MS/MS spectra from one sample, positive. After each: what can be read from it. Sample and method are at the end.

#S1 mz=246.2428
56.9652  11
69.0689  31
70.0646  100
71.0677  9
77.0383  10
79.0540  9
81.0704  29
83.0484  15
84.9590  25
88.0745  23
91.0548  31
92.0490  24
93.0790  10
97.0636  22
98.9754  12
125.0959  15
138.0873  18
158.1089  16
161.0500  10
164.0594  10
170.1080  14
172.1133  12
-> Ion formula probably C14H32NO2+. Retention 6.8 min.

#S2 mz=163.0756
72.0430  9
79.0498  8
81.0850  8
84.9594  4
101.0953  6
105.0343  100 = C7H5O+
105.9335  7
107.0709  6
107.1022  7
116.0039  10
116.0534  3
121.0980  8
121.9636  10
140.9707  4
144.0016  4
144.0178  3
145.0072  5
145.1009  6
146.9326  4
146.9985  5
147.0789  6
163.0769  93 = C10H11O2+ precursor
-> Ion formula probably C10H11O2+. A better scan would help confirm this. Retention 7.3 min.
Candidates for C10H10O2 [M+H]+, with the chance of each: Allyl benzoate, C=CCOC(=O)c1ccccc1 0.24; none of these 0.76

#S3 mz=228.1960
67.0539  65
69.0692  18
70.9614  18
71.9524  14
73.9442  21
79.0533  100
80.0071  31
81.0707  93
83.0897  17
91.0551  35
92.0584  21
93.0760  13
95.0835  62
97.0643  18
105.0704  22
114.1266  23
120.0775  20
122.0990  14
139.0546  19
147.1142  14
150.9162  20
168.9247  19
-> Ion formula probably C13H26NO2+. Some main peaks are unassigned, so the spectrum may be mixed. Retention 7.2 min.

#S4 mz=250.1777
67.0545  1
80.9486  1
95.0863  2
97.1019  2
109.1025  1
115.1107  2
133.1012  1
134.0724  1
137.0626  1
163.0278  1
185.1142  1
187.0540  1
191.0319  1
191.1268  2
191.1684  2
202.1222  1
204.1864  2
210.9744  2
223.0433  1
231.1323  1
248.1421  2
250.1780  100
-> The ion is C13H25NNaO2+. Another ion of the same compound would help confirm this. Retention 7.1 min.

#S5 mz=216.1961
81.0689  4
83.0849  7 = C6H11+
84.0783  4
97.0657  8 = C6H9O+
97.1004  6 = C7H13+
107.0854  5 = C8H11+
109.1014  6 = C8H13+
111.0829  5
113.0572  4
115.0748  6 = C6H11O2+
125.0969  6
135.1164  5 = C10H15+
139.1480  10 = C10H19+
143.1080  5
163.1475  71 = C12H19+
164.1521  9
181.1590  100 = C12H21O+
182.1624  10
198.1853  74 = C12H24NO+
199.1689  24 = C12H23O2+
199.1901  14
216.1957  99 = C12H26NO2+ precursor
-> Ion C12H26NO2+, likely [M+H]+ of C12H25NO2; structure open. Retention 6.4 min.
Candidates for C12H25NO2 [M+H]+, with the chance of each: 12-hydroxydodecanamide, NC(=O)CCCCCCCCCCCO 0.16; 12-Aminododecanoic acid, NCCCCCCCCCCCC(=O)O 0.04; none of these 0.80

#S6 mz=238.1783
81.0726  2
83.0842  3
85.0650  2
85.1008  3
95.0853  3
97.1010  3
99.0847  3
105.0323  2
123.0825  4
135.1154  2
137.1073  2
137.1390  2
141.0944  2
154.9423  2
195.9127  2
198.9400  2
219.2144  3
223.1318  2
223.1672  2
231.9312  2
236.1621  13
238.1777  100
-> The ion is C12H25NNaO2+. Another ion of the same compound would help confirm this. Retention 6.3 min.

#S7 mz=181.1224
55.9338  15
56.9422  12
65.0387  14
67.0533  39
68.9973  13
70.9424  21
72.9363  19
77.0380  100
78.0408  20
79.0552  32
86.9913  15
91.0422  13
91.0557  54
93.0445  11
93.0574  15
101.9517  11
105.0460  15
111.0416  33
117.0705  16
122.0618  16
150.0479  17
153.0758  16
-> Ion formula probably C11H17O2+. A better scan would help confirm this. Retention 7.6 min.

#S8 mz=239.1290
66.0334  4
67.0585  4
73.0498  7
77.0384  47 = C6H5+
79.0553  13
81.0705  6 = C6H9+
83.0505  7
91.0548  11 = C7H7+
95.0497  26 = C6H7O+
95.0850  6 = C7H11+
101.9485  8
105.0338  100 = C7H5O+
105.0699  4 = C8H9+
106.0378  19
116.9884  6
121.0685  4
123.0824  9
130.0765  7
139.1129  6
165.0706  7
192.8968  7
213.0857  5
-> Ion formula probably C13H19O4+. Retention 7.5 min.

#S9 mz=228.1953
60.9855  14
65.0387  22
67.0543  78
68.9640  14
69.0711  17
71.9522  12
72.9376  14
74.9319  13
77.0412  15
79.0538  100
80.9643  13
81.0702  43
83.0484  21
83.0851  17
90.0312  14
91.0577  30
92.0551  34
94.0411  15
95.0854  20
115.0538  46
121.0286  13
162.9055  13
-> Ion formula probably C13H26NO2+. Retention 7.7 min.

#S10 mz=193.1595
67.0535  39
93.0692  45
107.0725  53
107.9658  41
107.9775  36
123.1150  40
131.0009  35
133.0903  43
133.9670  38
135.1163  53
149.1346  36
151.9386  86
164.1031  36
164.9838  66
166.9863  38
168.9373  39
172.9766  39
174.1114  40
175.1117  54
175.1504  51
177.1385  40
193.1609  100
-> Ion formula probably C13H21O+. Another ion of the same compound would help confirm this. Some main peaks are unassigned, so the spectrum may be mixed. Retention 7.4 min.

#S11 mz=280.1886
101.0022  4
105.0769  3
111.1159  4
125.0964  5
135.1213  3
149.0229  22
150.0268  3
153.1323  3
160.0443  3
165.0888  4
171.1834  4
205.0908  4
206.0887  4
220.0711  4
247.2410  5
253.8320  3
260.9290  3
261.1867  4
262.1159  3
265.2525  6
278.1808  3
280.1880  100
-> Ion formula probably C14H27NNaO3+. Another ion of the same compound would help confirm this. Retention 7.8 min.

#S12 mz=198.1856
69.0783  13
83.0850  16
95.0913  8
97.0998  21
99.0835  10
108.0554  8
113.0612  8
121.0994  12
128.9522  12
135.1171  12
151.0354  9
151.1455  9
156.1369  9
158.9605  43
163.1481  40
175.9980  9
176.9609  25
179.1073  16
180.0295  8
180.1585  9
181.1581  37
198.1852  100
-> Ion formula probably C12H24NO+. Retention 6.4 min.

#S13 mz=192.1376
63.0214  8
65.0379  9 = C5H5+
66.0450  10
74.9309  11
79.0419  7
79.0550  46 = C6H7+
90.9037  32
91.0549  100 = C7H7+
92.9037  9
93.0631  8
95.0491  23 = C6H7O+
96.0674  8
103.0538  10 = C8H7+
105.0493  9
105.0693  13 = C8H9+
107.0498  20 = C7H7O+
107.0858  9 = C8H11+
108.9078  8
109.0644  13 = C7H9O+
115.0537  14 = C9H7+
119.0605  10
135.0512  20
-> Ion formula probably C12H18NO+. Retention 7.8 min.

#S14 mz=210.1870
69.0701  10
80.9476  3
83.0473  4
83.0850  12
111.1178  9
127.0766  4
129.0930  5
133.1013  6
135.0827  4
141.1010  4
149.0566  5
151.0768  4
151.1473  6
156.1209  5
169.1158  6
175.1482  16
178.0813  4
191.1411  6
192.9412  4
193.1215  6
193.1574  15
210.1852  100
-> Ion formula probably C13H24NO+. Retention 7.6 min.

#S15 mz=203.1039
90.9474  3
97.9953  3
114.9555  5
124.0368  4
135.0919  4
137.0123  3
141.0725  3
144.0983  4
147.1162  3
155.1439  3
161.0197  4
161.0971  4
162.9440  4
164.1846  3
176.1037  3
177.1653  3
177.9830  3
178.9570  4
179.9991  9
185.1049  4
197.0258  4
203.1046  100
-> Ion formula probably C11H16NaO2+. Another ion of the same compound would help confirm this. Retention 7.6 min.

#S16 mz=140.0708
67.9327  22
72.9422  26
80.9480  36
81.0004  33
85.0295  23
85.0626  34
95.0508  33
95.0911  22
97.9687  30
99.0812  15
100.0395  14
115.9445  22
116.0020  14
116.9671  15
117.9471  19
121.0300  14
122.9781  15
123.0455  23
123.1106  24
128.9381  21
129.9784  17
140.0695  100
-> Ion formula probably C7H10NO2+. Some main peaks are unassigned, so the spectrum may be mixed. Retention 5.8 min.

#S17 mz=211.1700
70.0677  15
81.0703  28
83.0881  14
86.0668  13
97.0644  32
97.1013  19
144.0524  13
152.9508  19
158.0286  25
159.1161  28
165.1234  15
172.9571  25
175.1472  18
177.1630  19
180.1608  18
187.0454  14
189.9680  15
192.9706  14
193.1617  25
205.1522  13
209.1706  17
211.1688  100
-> Ion formula probably C13H23O2+. Retention 7.4 min.

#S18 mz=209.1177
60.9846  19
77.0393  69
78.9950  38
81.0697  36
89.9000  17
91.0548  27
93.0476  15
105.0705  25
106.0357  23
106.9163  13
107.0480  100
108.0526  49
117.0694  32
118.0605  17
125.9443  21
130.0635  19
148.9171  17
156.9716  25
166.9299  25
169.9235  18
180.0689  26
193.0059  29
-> Ion formula probably C12H17O3+. Some main peaks are unassigned, so the spectrum may be mixed. Retention 6.3 min.

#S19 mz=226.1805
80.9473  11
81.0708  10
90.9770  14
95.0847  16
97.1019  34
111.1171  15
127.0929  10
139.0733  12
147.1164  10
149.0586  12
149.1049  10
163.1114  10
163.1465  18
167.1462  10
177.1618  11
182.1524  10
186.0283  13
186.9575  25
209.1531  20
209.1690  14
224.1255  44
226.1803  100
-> Ion formula probably C13H24NO2+. Retention 5.9 min.

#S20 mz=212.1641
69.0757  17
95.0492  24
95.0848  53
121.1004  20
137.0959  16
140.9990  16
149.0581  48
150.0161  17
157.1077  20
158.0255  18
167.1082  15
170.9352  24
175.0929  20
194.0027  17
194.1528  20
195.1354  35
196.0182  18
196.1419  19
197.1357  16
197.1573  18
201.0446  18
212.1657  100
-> The ion is C12H22NO2+. Retention 6.1 min.

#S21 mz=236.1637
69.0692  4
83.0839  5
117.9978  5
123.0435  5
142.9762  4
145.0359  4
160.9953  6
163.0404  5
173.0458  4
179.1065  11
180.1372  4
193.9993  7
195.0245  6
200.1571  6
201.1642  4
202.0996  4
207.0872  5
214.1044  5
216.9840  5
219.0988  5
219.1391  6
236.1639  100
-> Ion formula probably C14H22NO2+. Retention 6.3 min.

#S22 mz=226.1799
55.0562  17
65.0395  20 = C5H5+
66.0465  10
67.0545  55 = C5H7+
69.0695  17 = C5H9+
71.0854  11 = C5H11+
72.0449  25 = C3H6NO+
76.0309  11 = C6H4+•
77.0389  49 = C6H5+
78.0415  14
79.0542  100 = C6H7+
80.0552  11
81.0565  21
81.0692  27 = C6H9+
91.0544  91 = C7H7+
91.9895  10
92.0593  11
93.0689  18
95.0496  32 = C6H7O+
108.0813  18 = C7H10N+
128.0794  15
151.0533  11
-> Ion formula probably C13H24NO2+. Retention 7.0 min.

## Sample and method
Instrument: impact
Sample: method: RP UPLC C18, Bruker impact II qTOF; run type: blank
Data set: qTOF data for P. camemberti grown with E. coli or P. psychrophila
